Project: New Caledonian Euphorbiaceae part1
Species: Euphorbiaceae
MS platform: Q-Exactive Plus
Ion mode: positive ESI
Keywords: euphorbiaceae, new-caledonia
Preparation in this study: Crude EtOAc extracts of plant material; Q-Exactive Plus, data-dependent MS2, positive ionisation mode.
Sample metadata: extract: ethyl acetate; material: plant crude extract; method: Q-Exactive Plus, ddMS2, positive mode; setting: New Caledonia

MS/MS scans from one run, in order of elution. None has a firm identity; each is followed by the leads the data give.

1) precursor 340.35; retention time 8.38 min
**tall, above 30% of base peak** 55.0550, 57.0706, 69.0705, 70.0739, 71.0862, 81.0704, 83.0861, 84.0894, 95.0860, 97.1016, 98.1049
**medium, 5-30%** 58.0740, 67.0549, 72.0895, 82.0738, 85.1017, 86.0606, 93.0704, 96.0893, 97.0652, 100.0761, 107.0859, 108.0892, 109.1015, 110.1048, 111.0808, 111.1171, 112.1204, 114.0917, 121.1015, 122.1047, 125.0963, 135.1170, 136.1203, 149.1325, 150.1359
Fragments with one fitting formula: 125.0963 C8H13O+, 114.0917 C6H12NO+, 111.1171 C8H15+, 111.0808 C7H11O+, 109.1015 C8H13+, 107.0859 C8H11+, 100.0761 C5H10NO+, 97.1016 C7H13+, 97.0652 C6H9O+, 95.0860 C7H11+, 93.0704 C7H9+, 86.0606 C4H8NO+, 85.1017 C6H13+, 83.0861 C6H11+, 81.0704 C6H9+, 71.0862 C5H11+, 69.0705 C5H9+, 67.0549 C5H7+. No confident formula. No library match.

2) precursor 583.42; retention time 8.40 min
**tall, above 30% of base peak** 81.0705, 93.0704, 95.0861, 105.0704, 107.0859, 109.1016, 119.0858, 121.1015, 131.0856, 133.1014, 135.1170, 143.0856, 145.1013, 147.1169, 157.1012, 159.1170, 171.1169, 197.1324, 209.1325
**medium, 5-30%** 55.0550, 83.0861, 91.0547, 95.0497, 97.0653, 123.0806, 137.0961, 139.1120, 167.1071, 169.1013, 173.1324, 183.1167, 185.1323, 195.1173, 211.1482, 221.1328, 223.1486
Fragments with one fitting formula: 173.1324 C13H17+, 171.1169 C13H15+, 169.1013 C13H13+, 167.1071 C10H15O2+, 159.1170 C12H15+, 157.1012 C12H13+, 143.0856 C11H11+, 139.1120 C9H15O+, 137.0961 C9H13O+, 131.0856 C10H11+, 123.0806 C8H11O+, 119.0858 C9H11+, 109.1016 C8H13+, 107.0859 C8H11+, 105.0704 C8H9+, 97.0653 C6H9O+, 95.0861 C7H11+, 95.0497 C6H7O+, 93.0704 C7H9+, 91.0547 C7H7+, 83.0861 C6H11+, 81.0705 C6H9+. Often a marker: 91.0547 (benzyl or tropylium); isomers are possible. No confident formula. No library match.

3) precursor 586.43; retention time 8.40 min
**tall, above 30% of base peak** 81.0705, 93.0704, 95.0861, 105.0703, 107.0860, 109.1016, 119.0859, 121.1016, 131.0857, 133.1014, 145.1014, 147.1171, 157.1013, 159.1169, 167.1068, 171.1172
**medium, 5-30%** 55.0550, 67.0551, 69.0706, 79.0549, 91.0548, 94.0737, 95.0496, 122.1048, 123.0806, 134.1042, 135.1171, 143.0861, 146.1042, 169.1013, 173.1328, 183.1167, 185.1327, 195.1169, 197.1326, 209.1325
Fragments with one fitting formula: 173.1328 C13H17+, 171.1172 C13H15+, 169.1013 C13H13+, 159.1169 C12H15+, 157.1013 C12H13+, 143.0861 C11H11+, 131.0857 C10H11+, 123.0806 C8H11O+, 119.0859 C9H11+, 109.1016 C8H13+, 107.0860 C8H11+, 105.0703 C8H9+, 95.0861 C7H11+, 95.0496 C6H7O+, 93.0704 C7H9+, 91.0548 C7H7+, 81.0705 C6H9+, 79.0549 C6H7+, 69.0706 C5H9+. Often a marker: 91.0548 (benzyl or tropylium); isomers are possible. No confident formula. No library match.

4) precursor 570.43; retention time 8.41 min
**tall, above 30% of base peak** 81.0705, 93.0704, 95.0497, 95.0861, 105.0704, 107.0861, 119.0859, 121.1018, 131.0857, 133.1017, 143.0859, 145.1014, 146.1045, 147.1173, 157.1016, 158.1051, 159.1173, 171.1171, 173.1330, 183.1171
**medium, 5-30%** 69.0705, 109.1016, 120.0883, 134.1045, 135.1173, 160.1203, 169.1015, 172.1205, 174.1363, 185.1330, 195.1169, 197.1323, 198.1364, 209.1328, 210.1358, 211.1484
Fragments with one fitting formula: 173.1330 C13H17+, 171.1171 C13H15+, 169.1015 C13H13+, 159.1173 C12H15+, 157.1016 C12H13+, 143.0859 C11H11+, 131.0857 C10H11+, 119.0859 C9H11+, 109.1016 C8H13+, 107.0861 C8H11+, 105.0704 C8H9+, 95.0861 C7H11+, 95.0497 C6H7O+, 93.0704 C7H9+, 81.0705 C6H9+, 69.0705 C5H9+. No confident formula. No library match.

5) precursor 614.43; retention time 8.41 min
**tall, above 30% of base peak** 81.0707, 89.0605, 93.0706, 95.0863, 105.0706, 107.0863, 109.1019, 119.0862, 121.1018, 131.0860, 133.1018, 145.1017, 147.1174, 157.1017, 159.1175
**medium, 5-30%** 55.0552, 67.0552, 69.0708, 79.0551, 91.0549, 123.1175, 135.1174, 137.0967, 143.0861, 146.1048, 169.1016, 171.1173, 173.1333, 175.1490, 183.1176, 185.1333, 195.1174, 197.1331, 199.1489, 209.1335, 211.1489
Best ion formula, uncertain: C41H57O4+. What was isolated is the M+1 isotope of that ion.

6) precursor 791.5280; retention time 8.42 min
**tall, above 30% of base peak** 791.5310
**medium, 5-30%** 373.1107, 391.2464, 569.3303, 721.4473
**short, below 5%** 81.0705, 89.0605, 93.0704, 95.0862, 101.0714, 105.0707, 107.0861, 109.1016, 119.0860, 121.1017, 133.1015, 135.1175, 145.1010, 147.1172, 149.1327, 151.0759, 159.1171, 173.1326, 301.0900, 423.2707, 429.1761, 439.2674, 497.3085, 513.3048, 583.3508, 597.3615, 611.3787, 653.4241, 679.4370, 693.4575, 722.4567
Fragments with one fitting formula: 173.1326 C13H17+, 159.1171 C12H15+, 151.0759 C9H11O2+, 149.1327 C11H17+, 119.0860 C9H11+, 109.1016 C8H13+, 107.0861 C8H11+, 101.0714 C4H9N2O+, 95.0862 C7H11+, 93.0704 C7H9+, 81.0705 C6H9+. No confident formula. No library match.

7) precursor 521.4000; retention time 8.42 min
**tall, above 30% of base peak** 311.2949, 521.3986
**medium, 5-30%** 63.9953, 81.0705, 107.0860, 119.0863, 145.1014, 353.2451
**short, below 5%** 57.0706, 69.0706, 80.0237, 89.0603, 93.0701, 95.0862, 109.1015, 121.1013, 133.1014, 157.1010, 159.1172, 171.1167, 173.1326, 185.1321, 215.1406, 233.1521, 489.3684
Fragments with one fitting formula: 119.0863 C9H11+, 107.0860 C8H11+, 81.0705 C6H9+. No confident formula. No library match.

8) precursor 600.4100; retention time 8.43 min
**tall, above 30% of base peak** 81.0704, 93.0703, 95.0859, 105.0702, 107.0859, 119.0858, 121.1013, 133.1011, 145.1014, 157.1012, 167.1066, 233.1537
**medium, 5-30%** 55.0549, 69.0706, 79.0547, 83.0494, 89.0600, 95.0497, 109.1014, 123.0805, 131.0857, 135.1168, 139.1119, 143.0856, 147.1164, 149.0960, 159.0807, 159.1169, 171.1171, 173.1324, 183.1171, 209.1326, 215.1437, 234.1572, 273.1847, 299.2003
Best ion formula, uncertain: C40H55O4+. What was isolated is the M+1 isotope of that ion.

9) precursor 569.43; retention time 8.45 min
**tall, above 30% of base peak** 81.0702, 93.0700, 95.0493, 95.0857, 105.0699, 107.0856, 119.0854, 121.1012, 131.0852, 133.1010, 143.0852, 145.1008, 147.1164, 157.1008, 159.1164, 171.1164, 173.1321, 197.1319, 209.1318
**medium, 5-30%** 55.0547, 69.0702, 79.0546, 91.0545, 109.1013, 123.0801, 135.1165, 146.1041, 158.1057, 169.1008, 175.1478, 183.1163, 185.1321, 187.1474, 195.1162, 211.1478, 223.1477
Fragments with one fitting formula: 173.1321 C13H17+, 171.1164 C13H15+, 169.1008 C13H13+, 159.1164 C12H15+, 157.1008 C12H13+, 143.0852 C11H11+, 131.0852 C10H11+, 119.0854 C9H11+, 109.1013 C8H13+, 107.0856 C8H11+, 105.0699 C8H9+, 95.0857 C7H11+, 95.0493 C6H7O+, 93.0700 C7H9+, 91.0545 C7H7+, 81.0702 C6H9+, 79.0546 C6H7+, 69.0702 C5H9+, 55.0547 C4H7+. Often a marker: 91.0545 (benzyl or tropylium); isomers are possible. No confident formula. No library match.

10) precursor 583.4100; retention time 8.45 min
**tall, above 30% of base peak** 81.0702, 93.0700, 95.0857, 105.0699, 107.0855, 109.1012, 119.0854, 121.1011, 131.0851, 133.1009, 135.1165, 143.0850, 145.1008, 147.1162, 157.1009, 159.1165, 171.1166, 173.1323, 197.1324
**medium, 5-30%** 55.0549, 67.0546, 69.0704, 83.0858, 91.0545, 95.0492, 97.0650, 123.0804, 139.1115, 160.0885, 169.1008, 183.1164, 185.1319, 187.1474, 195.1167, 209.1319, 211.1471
Fragments with one fitting formula: 173.1323 C13H17+, 171.1166 C13H15+, 169.1008 C13H13+, 159.1165 C12H15+, 157.1009 C12H13+, 139.1115 C9H15O+, 131.0851 C10H11+, 123.0804 C8H11O+, 119.0854 C9H11+, 109.1012 C8H13+, 107.0855 C8H11+, 105.0699 C8H9+, 97.0650 C6H9O+, 95.0857 C7H11+, 95.0492 C6H7O+, 93.0700 C7H9+, 91.0545 C7H7+, 83.0858 C6H11+, 81.0702 C6H9+, 69.0704 C5H9+, 67.0546 C5H7+, 55.0549 C4H7+. Often a marker: 91.0545 (benzyl or tropylium); isomers are possible. No confident formula. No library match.

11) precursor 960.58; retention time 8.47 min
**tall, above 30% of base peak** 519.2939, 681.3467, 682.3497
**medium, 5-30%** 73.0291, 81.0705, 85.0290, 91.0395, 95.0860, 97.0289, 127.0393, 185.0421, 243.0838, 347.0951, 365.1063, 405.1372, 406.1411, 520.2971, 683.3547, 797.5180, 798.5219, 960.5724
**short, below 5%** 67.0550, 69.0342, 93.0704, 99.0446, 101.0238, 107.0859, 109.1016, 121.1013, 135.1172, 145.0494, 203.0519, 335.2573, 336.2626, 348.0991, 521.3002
Fragments with one fitting formula: 127.0393 C6H7O3+, 97.0289 C5H5O2+, 95.0860 C7H11+, 91.0395 C3H7O3+, 85.0290 C4H5O2+, 81.0705 C6H9+, 73.0291 C3H5O2+. No confident formula. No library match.

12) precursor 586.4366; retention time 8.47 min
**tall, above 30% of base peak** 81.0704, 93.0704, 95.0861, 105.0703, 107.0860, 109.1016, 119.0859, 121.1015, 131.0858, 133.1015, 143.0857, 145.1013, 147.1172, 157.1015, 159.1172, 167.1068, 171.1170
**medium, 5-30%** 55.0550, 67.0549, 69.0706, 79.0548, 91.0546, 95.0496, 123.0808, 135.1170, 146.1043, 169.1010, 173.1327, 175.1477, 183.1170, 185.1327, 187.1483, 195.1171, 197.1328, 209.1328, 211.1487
Fragments with one fitting formula: 173.1327 C13H17+, 171.1170 C13H15+, 169.1010 C13H13+, 159.1172 C12H15+, 157.1015 C12H13+, 143.0857 C11H11+, 131.0858 C10H11+, 123.0808 C8H11O+, 119.0859 C9H11+, 109.1016 C8H13+, 107.0860 C8H11+, 105.0703 C8H9+, 95.0861 C7H11+, 95.0496 C6H7O+, 93.0704 C7H9+, 91.0546 C7H7+, 81.0704 C6H9+, 79.0548 C6H7+, 69.0706 C5H9+, 67.0549 C5H7+. Often a marker: 91.0546 (benzyl or tropylium); isomers are possible. No confident formula. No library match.

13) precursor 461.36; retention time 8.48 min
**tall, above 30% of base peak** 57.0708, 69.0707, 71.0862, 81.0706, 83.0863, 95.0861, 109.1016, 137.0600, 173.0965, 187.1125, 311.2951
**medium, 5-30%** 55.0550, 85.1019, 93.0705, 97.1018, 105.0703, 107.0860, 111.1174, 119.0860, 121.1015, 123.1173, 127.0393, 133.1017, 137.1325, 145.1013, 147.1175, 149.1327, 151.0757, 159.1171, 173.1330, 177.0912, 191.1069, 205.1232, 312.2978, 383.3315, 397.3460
Fragments with one fitting formula: 173.1330 C13H17+, 159.1171 C12H15+, 151.0757 C9H11O2+, 149.1327 C11H17+, 137.1325 C10H17+, 137.0600 C8H9O2+, 127.0393 C6H7O3+, 123.1173 C9H15+, 119.0860 C9H11+, 111.1174 C8H15+, 109.1016 C8H13+, 107.0860 C8H11+, 105.0703 C8H9+, 97.1018 C7H13+, 95.0861 C7H11+, 93.0705 C7H9+, 81.0706 C6H9+, 71.0862 C5H11+. No confident formula. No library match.

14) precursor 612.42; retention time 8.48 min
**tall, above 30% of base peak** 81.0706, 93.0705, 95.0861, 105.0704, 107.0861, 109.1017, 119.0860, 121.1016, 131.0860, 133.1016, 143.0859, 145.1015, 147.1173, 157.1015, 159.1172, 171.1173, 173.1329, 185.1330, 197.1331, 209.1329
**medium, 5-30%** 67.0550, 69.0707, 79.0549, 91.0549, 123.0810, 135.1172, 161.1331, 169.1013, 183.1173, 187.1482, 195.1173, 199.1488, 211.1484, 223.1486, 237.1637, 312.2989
Fragments with one fitting formula: 173.1329 C13H17+, 171.1173 C13H15+, 169.1013 C13H13+, 161.1331 C12H17+, 159.1172 C12H15+, 157.1015 C12H13+, 143.0859 C11H11+, 131.0860 C10H11+, 123.0810 C8H11O+, 119.0860 C9H11+, 109.1017 C8H13+, 107.0861 C8H11+, 105.0704 C8H9+, 95.0861 C7H11+, 93.0705 C7H9+, 91.0549 C7H7+, 81.0706 C6H9+, 79.0549 C6H7+. Often a marker: 91.0549 (benzyl or tropylium); isomers are possible. No confident formula. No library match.

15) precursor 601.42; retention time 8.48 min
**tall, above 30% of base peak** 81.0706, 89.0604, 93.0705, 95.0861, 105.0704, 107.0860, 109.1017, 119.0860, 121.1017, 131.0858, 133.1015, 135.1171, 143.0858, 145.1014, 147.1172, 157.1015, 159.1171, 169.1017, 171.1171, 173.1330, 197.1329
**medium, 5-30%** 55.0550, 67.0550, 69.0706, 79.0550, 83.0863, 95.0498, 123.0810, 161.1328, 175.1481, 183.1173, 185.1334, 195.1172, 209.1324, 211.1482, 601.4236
Fragments with one fitting formula: 173.1330 C13H17+, 171.1171 C13H15+, 169.1017 C13H13+, 161.1328 C12H17+, 159.1171 C12H15+, 157.1015 C12H13+, 143.0858 C11H11+, 131.0858 C10H11+, 123.0810 C8H11O+, 119.0860 C9H11+, 109.1017 C8H13+, 107.0860 C8H11+, 105.0704 C8H9+, 95.0861 C7H11+, 95.0498 C6H7O+, 93.0705 C7H9+, 89.0604 C4H9O2+, 83.0863 C6H11+, 81.0706 C6H9+. Often a marker: 89.0604 (polyethylene glycol unit); isomers are possible. No confident formula. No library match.

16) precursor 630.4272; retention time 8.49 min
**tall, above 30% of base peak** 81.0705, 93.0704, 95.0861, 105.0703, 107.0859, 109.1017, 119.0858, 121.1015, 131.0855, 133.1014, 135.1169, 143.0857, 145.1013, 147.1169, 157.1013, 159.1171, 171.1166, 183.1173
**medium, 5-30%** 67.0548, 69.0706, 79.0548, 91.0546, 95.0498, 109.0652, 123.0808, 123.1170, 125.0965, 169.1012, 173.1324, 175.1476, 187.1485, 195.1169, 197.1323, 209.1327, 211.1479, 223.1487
Fragments with one fitting formula: 173.1324 C13H17+, 171.1166 C13H15+, 169.1012 C13H13+, 159.1171 C12H15+, 157.1013 C12H13+, 143.0857 C11H11+, 131.0855 C10H11+, 125.0965 C8H13O+, 123.1170 C9H15+, 123.0808 C8H11O+, 119.0858 C9H11+, 109.1017 C8H13+, 109.0652 C7H9O+, 107.0859 C8H11+, 105.0703 C8H9+, 95.0861 C7H11+, 95.0498 C6H7O+, 93.0704 C7H9+, 91.0546 C7H7+, 81.0705 C6H9+, 79.0548 C6H7+, 67.0548 C5H7+. Often a marker: 91.0546 (benzyl or tropylium); isomers are possible. No confident formula. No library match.
